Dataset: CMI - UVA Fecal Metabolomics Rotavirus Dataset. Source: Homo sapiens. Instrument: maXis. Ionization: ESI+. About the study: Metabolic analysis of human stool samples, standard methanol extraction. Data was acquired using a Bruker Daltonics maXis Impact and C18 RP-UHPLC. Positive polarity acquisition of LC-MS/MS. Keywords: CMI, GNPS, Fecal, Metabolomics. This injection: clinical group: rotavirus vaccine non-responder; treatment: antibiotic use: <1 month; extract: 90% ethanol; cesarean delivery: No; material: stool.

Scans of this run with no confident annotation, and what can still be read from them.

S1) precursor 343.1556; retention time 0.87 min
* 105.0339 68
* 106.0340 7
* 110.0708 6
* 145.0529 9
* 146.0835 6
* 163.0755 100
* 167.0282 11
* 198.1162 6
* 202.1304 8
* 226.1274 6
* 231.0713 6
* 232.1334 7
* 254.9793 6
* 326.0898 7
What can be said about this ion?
Tentatively Di(propylene glycol) dibenzoate, CC(COCC(C)OC(=O)c1ccccc1)OC(=O)c1ccccc1 or a related isomer (C20H22O5, [M+H]+).
Structure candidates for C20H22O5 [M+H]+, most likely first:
- Di(propylene glycol) dibenzoate, CC(COCC(C)OC(=O)c1ccccc1)OC(=O)c1ccccc1: 37%
- 2-(2-benzoyloxypropoxy)propyl benzoate, CC(COC(=O)c1ccccc1)OCC(C)OC(=O)c1ccccc1: 13%
- 3-(3-benzoyloxypropoxy)propyl benzoate, O=C(OCCCOCCCOC(=O)c1ccccc1)c1ccccc1: 5%
- not listed: 45%
Assigned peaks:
- 105.0339: C7H5O+
- 163.0755: C10H11O2+ loss of C10H12O3

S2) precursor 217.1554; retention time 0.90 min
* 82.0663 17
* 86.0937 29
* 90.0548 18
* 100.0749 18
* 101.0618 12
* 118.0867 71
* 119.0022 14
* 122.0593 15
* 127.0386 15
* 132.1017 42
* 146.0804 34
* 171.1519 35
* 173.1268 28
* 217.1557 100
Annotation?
Likely formula C10H20N2O3 ([M+H]+, ion C10H21N2O3+).

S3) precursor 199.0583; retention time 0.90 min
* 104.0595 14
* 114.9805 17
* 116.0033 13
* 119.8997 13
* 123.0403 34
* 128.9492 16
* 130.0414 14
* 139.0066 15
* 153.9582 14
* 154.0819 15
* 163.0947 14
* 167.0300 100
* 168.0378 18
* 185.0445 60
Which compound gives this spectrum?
Ion formula probably C7H12NaO5+. A better scan would help confirm this.

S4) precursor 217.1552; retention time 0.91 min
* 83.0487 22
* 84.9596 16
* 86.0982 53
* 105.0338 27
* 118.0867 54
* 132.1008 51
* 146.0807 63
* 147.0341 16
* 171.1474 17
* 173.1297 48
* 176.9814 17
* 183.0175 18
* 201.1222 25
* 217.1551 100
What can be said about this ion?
Likely formula C10H20N2O3 ([M+H]+, ion C10H21N2O3+).

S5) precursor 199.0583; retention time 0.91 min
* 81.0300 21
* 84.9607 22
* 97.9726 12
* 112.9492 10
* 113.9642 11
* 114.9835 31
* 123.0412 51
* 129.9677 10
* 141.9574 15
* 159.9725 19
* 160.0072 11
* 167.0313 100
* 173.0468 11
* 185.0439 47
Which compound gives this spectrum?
Ion formula C7H12NaO5+; adduct and structure open. A better scan would help confirm this. Some main peaks are unassigned, so the spectrum may be mixed.

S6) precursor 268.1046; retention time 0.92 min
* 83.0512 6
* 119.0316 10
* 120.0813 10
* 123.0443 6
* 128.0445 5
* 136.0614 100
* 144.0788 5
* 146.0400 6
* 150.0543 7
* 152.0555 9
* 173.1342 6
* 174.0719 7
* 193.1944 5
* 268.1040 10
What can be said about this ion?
Tentatively Adenosine, Nc1ncnc2c1ncn2C1OC(CO)C(O)C1O or a related isomer (C10H13N5O4, [M+H]+). Likely class: Purine nucleosides.
Structure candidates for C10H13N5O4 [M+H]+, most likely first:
- Adenosine, Nc1ncnc2c1ncn2C1OC(CO)C(O)C1O: 26%
- 2-(hydroxymethyl)-5-(2-imino-1H-purin-9-yl)oxolane-3,4-diol, N=c1nc2c(c[nH]1)ncn2C1OC(CO)C(O)C1O: 6%
- not listed: 68%
Assigned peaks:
- 120.0813: C8H10N+ loss of C2H4N4O4
- 123.0443: C7H7O2+ loss of C3H7N5O2
- 128.0445: C4H6N3O2+ loss of C6H8N2O2
- 136.0614: C5H6N5+ loss of C5H8O4
- 150.0543: C8H8NO2+ loss of C2H6N4O2
- 268.1040: C10H14N5O4+ (precursor)

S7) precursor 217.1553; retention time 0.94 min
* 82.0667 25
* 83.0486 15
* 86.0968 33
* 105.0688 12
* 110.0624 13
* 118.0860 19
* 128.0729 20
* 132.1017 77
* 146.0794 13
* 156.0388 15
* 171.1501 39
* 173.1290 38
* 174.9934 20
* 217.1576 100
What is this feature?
Mass differences fit CH2O2 to 171.1501. By mass alone: 173.1290 C8H17N2O2+, 132.1017 C6H14NO2+, 118.0860 C5H12NO2+, 86.0968 C5H12N+. Commonly read as 86.0968 (leucine or isoleucine immonium), though other structures fit.

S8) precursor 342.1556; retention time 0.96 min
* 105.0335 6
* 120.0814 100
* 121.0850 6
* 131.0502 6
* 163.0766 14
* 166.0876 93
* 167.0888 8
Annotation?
Ion formula probably C16H24NO7+. The call may need more than this one scan.

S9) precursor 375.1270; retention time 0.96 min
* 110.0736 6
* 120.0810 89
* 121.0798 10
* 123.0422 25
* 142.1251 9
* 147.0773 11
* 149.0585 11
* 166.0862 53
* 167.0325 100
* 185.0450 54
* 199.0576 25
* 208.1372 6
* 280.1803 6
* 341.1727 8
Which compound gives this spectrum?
By mass alone: 120.0810 C8H10N+. Commonly read as 120.0810 (phenylalanine immonium), though other structures fit.

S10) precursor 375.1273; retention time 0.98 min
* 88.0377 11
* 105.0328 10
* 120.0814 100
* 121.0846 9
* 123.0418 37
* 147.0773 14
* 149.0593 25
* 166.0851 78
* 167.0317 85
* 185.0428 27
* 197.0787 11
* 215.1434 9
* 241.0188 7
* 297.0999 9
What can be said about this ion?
By mass alone: 120.0814 C8H10N+. Commonly read as 120.0814 (phenylalanine immonium), though other structures fit.

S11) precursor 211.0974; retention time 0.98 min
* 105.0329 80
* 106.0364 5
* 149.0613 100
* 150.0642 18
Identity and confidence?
Ion formula C11H15O4+; adduct and structure open. A better scan would help confirm this. Some main peaks are unassigned, so the spectrum may be mixed.

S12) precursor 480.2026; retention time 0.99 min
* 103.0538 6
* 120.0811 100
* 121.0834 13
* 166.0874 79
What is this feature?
By mass alone: 120.0811 C8H10N+, 103.0538 C8H7+. Commonly read as 120.0811 (phenylalanine immonium), though other structures fit.

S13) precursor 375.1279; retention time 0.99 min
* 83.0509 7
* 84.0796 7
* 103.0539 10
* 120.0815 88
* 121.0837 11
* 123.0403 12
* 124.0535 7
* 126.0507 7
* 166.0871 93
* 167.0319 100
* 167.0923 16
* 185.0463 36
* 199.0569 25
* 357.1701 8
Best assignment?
By mass alone: 103.0539 C8H7+.

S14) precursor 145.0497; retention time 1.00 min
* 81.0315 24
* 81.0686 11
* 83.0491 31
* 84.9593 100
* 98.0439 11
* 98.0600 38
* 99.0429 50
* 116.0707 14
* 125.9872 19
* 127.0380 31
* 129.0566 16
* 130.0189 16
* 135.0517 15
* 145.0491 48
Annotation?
Ion formula C6H9O4+; adduct and structure open. Some main peaks are unassigned, so the spectrum may be mixed.

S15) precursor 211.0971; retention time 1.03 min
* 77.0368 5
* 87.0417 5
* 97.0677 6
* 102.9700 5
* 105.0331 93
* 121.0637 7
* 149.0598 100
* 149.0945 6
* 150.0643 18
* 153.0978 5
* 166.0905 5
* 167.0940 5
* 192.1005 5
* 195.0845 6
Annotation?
[M+H]+ of C11H14O4, probably 2-(2-Hydroxyethoxy)ethyl benzoate, O=C(OCCOCCO)c1ccccc1. Likely class: Benzene and substituted derivatives. A better scan would help confirm this.
Structure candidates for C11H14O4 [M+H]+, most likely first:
- 2-(2-Hydroxyethoxy)ethyl benzoate, O=C(OCCOCCO)c1ccccc1: 77%
- not listed: 23%
Assigned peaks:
- 105.0331: C7H5O+ benzoyl
- 149.0598: C9H9O2+ (piece *CCOC(=O)c1ccccc1)

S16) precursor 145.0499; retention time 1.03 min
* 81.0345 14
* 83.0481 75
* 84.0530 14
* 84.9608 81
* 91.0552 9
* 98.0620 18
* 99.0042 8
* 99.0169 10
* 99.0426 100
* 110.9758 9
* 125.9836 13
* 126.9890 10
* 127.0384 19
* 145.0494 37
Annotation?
Ion formula C6H9O4+; adduct and structure open.

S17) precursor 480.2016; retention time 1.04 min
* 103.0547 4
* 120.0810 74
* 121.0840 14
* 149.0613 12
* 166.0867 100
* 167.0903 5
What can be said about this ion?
By mass alone: 166.0867 C9H12NO2+, 120.0810 C8H10N+. Commonly read as 120.0810 (phenylalanine immonium), though other structures fit.

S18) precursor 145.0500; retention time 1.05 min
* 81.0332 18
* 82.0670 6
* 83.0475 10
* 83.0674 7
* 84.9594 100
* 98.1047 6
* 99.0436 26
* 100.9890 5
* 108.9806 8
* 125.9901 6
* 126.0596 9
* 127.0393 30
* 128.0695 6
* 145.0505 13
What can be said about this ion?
Ion formula C6H9O4+; adduct and structure open. Some main peaks are unassigned, so the spectrum may be mixed.

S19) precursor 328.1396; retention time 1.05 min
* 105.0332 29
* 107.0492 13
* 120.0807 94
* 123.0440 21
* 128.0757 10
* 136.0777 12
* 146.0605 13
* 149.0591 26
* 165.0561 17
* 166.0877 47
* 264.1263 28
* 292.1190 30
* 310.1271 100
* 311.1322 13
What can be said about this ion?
Likely formula C15H21NO7 ([M+H]+, ion C15H22NO7+).

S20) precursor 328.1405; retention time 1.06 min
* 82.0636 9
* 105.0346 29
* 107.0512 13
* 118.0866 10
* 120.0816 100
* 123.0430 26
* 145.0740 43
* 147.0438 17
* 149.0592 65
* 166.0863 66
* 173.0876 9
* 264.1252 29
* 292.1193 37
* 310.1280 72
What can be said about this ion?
Ion formula C15H22NO7+; adduct and structure open. A better scan would help confirm this.
Assigned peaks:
- 118.0866: C5H12NO2+
- 120.0816: C8H10N+
- 147.0438: C9H7O2+ loss of C6H15NO5
- 149.0592: C9H9O2+ loss of C6H13NO5
- 166.0863: C9H12NO2+ loss of C6H10O5
- 310.1280: C15H20NO6+ loss of H2O

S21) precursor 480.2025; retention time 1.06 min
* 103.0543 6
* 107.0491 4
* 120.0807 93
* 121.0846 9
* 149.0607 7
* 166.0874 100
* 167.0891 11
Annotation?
By mass alone: 120.0807 C8H10N+, 103.0543 C8H7+. Commonly read as 120.0807 (phenylalanine immonium), though other structures fit.

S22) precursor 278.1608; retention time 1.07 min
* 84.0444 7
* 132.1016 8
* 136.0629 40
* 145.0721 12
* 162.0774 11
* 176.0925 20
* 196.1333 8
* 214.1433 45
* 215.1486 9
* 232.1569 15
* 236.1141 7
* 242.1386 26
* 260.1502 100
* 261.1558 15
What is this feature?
Likely formula C12H23NO6 ([M+H]+, ion C12H24NO6+). Likely class: Carboxylic acids and derivatives.
Assigned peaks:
- 84.0444: C4H6NO+ loss of C8H18O5
- 132.1016: C6H14NO2+ loss of C6H10O4
- 176.0925: C7H14NO4+ loss of C5H10O2
- 196.1333: C11H18NO2+ loss of CH6O4
- 214.1433: C11H20NO3+ loss of CH2O2 + H2O
- 242.1386: C12H20NO4+ loss of 2 H2O
- 260.1502: C12H22NO5+ loss of H2O

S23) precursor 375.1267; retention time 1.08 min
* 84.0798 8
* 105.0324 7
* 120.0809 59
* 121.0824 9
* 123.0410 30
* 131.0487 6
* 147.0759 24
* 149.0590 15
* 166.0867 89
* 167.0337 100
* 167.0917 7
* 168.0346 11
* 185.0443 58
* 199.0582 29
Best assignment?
By mass alone: 166.0867 C9H12NO2+, 147.0759 C5H11N2O3+, 120.0809 C8H10N+. Commonly read as 120.0809 (phenylalanine immonium), though other structures fit.

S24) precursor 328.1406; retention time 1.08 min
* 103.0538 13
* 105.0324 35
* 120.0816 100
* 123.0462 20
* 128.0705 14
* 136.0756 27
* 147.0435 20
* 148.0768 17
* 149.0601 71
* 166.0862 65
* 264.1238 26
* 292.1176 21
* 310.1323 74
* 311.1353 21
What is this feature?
Ion formula probably C15H22NO7+.
Assigned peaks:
- 103.0538: C8H7+
- 120.0816: C8H10N+
- 128.0705: C6H10NO2+
- 136.0756: C8H10NO+ loss of C7H12O6
- 147.0435: C9H7O2+ loss of C6H15NO5
- 149.0601: C9H9O2+ loss of C6H13NO5
- 166.0862: C9H12NO2+ loss of C6H10O5
- 264.1238: C14H18NO4+ loss of CH2O2 + H2O
- 292.1176: C15H18NO5+ loss of 2 H2O

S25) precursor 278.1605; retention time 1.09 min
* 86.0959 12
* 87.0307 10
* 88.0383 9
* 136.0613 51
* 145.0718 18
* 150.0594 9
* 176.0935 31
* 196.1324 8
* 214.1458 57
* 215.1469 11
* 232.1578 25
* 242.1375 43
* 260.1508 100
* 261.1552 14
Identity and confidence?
Ion formula probably C12H24NO6+. A better scan would help confirm this.

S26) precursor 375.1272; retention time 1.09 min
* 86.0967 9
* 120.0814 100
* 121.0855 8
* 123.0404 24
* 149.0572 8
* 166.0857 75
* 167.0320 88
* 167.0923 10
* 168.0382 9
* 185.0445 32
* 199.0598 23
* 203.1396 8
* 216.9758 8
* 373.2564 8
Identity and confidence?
By mass alone: 120.0814 C8H10N+, 86.0967 C5H12N+. Commonly read as 120.0814 (phenylalanine immonium), though other structures fit.

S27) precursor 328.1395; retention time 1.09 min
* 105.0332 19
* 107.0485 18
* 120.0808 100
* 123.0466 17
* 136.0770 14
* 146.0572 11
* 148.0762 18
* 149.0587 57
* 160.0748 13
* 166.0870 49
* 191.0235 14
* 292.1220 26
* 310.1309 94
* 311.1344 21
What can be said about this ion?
Likely formula C15H21NO7 ([M+H]+, ion C15H22NO7+).

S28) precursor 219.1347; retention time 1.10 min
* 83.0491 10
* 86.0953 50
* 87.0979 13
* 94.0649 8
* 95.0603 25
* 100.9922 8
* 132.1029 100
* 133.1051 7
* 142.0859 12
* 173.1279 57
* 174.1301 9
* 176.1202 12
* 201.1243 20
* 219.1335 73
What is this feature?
Tentatively Serylleucine, CC(C)CC(NC(=O)C(N)CO)C(=O)O or a related isomer (C9H18N2O4, [M+H]+). Likely class: Carboxylic acids and derivatives.
Structure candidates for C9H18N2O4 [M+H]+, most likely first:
- Serylleucine, CC(C)CC(NC(=O)C(N)CO)C(=O)O: 36%
- CC(C)CC(NC(=O)C(O)CN)C(=O)O: 9%
- not listed: 55%
Assigned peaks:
- 83.0491: C5H7O+ loss of C4H12N2O3
- 94.0649: C6H8N+ loss of C3H11NO4
- 95.0603: C5H7N2+ loss of C4H12O4
- 132.1029: C6H14NO2+ loss of C3H5NO2
- 142.0859: C7H12NO2+ loss of C2H7NO2
- 173.1279: C8H17N2O2+ loss of CH2O2
- 201.1243: C9H17N2O3+ loss of H2O
- 219.1335: C9H19N2O4+ (precursor)

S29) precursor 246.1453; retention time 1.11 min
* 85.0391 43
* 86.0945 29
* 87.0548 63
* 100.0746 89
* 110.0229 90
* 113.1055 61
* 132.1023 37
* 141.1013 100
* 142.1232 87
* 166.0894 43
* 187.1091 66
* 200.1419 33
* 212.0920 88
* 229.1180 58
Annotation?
Likely formula C10H19N3O4 ([M+H]+, ion C10H20N3O4+).
